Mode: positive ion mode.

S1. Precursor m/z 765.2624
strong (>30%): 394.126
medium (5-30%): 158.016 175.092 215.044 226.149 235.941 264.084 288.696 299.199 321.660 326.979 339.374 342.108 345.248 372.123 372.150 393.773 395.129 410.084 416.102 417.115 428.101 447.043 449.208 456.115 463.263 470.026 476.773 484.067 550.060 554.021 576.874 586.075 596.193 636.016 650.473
Tentatively Cc1c(OCC(=O)N2CCCC2C(=O)O)ccc2c3c(c(=O)oc12)CCC3 or a related isomer (C20H21NO6, [2M+Na]+). This ion alone may not settle the call. (p = 0.69). Eluted at 4.4 min.
Peak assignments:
  372.150 C13H26NO11+

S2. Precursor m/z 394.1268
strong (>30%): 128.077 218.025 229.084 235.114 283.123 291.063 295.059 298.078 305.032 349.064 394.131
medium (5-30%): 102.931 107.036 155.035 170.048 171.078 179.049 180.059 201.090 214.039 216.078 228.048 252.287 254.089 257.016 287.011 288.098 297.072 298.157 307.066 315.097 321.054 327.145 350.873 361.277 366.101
Likely formula C20H21NO6 ([M+Na]+, ion C20H21NNaO6+). Likely class: Carboxylic acids and derivatives. This ion alone may not settle the call. (p = 0.93). Eluted at 4.4 min.
Peak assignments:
  155.035 C7H7O4+
  171.078 C10H12NaO+
  216.078 C14H11NNa+ loss of C6H10O6
  228.048 C7H11NNaO6+ loss of C13H10
  235.114 C17H15O+ loss of C3H6NNaO5
  288.098 C17H15NNaO2+ loss of C3H6O4
  297.072 C15H14NaO5+ loss of C5H7NO
  315.097 C19H16NaO3+ loss of CH5NO3
  394.131 C20H21NNaO6+ precursor

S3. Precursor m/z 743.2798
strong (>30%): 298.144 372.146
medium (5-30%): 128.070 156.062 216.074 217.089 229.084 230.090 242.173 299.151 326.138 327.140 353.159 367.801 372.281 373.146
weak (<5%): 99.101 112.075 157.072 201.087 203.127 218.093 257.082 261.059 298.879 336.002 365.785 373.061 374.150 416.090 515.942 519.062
Best ion formula, uncertain: C40H43N2O12+. This ion alone may not settle the call. (p = 0.67). Eluted at 4.4 min.
Peak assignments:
  112.075 C6H10NO+
  128.070 C6H10NO2+
  201.087 C8H13N2O4+
  203.127 C10H19O4+
  242.173 C13H24NO3+
  257.082 C15H13O4+
  298.144 C18H20NO3+
  299.151 C15H23O6+
  326.138 C19H20NO4+
  372.146 C20H22NO6+
  519.062 C26H15O12+

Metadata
Mass spectrometer: maXis
Study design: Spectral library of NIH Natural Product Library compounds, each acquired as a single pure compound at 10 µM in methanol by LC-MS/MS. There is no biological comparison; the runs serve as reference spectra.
Sample metadata: material: natural product library compound MLS001159063; run type: standard; method: Bruker maXis qTOF, positive ESI, C18 reversed phase LC-MS/MS
Dataset: NIH Natural Products Library
